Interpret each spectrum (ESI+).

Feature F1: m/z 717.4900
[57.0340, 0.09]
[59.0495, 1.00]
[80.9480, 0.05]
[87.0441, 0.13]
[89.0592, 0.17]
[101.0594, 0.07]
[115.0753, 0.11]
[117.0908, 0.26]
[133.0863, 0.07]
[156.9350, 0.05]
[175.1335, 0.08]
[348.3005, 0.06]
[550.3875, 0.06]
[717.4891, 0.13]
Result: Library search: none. Ranked ion formulas (unconfirmed): C35H74O12P+ 0.33; C40H70NaO9+ 0.21; C42H69O9+ 0.09. By mass alone: 133.0863 C6H13O3+, 117.0908 C6H13O2+, 115.0753 C6H11O2+, 89.0592 C4H9O2+, 87.0441 C4H7O2+, 59.0495 C3H7O+, 57.0340 C3H5O+. Elutes at 9.1 min.

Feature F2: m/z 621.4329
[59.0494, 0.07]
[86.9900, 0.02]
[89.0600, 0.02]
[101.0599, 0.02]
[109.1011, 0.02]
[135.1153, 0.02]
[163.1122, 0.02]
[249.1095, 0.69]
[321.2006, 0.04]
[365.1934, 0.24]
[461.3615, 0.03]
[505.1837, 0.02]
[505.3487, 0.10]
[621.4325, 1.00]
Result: C34H62NaO8+; most likely C34H62O8 as [M+Na]+. No structure assigned. This scan alone may not settle the call. Confidence 0.88. Elutes at 9.1 min.
Fragment ions: 59.0494 C3H7O+; 249.1095 C12H18NaO4+; 365.1934 C18H30NaO6+; 505.3487 C28H50NaO6+; 621.4325 C34H62NaO8+ precursor

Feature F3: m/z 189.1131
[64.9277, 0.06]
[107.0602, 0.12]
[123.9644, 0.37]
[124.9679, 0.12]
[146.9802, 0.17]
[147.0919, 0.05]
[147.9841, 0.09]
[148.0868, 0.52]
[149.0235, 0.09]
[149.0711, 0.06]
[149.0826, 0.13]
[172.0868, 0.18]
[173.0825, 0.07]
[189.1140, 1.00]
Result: Ion formula C10H13N4+; adduct and structure open. This scan alone may not settle the call. Confidence 0.98. Elutes at 9.1 min.
Fragment ions: 107.0602 C6H7N2+ loss of C4H6N2; 147.0919 C9H11N2+ loss of CH2N2; 148.0868 C8H10N3+ loss of C2H3N; 149.0826 C7H9N4+ loss of C3H4; 172.0868 C10H10N3+ loss of NH3; 173.0825 C9H9N4+ loss of CH4; 189.1140 C10H13N4+ precursor

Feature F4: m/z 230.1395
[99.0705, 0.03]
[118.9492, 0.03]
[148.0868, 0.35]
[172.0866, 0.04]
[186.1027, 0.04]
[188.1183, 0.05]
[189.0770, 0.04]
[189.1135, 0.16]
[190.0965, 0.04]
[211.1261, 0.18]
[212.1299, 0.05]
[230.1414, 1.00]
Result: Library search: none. No formula scored well. By mass alone: 172.0866 C10H10N3+, 148.0868 C8H10N3+. Elutes at 9.1 min.

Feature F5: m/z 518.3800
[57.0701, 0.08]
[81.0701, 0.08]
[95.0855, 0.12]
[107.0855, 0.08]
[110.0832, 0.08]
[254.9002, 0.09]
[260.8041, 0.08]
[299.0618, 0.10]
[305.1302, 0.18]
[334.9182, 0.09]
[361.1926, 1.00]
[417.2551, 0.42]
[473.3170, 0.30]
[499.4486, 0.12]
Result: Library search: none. No formula scored well. By mass alone: 107.0855 C8H11+, 95.0855 C7H11+, 81.0701 C6H9+, 57.0701 C4H9+. Elutes at 9.1 min.

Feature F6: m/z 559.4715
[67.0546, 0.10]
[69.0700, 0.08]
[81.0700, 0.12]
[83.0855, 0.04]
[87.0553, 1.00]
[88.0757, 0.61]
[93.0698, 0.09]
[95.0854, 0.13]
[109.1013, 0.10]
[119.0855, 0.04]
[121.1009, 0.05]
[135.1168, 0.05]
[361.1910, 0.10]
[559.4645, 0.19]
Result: Ion formula probably C36H63O4+. This scan alone may not settle the call. Some main peaks are unassigned, so the spectrum may be mixed. Elutes at 9.1 min.

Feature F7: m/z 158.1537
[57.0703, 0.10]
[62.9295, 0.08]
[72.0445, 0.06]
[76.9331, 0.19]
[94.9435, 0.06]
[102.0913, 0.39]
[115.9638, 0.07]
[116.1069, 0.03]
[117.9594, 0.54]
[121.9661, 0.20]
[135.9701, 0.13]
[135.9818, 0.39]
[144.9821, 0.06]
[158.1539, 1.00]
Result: C9H20NO+; most likely C9H19NO as [M+H]+. No structure assigned. Elutes at 9.1 min.

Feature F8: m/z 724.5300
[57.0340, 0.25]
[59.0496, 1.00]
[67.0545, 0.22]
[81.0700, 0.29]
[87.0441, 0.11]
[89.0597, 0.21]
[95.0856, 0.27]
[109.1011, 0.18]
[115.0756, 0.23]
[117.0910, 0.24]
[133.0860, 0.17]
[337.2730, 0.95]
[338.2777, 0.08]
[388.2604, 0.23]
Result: Tentatively the lipid PE O-36:5 (C41H74NO7P, [M+H]+). This scan alone may not settle the call. Confidence 0.58. Elutes at 9.1 min.
Fragment ions: 57.0340 C3H5O+; 59.0496 C3H7O+; 67.0545 C5H7+; 81.0700 C6H9+; 87.0441 C4H7O2+; 95.0856 C7H11+; 109.1011 C8H13+; 115.0756 C6H11O2+; 117.0910 C6H13O2+; 337.2730 C21H37O3+; 388.2604 C20H39NO4P+

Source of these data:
Organism: Mus musculus
Acquired on: Q Exactive
Preparation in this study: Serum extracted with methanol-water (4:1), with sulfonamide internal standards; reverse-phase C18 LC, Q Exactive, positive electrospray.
Strain: C57BL/6N
Treatment: control (no sleep deprivation)
Material: serum
Health: healthy
Method: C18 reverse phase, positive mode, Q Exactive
Extract: methanol-water (4:1)
Study: ONR Primary - plasma
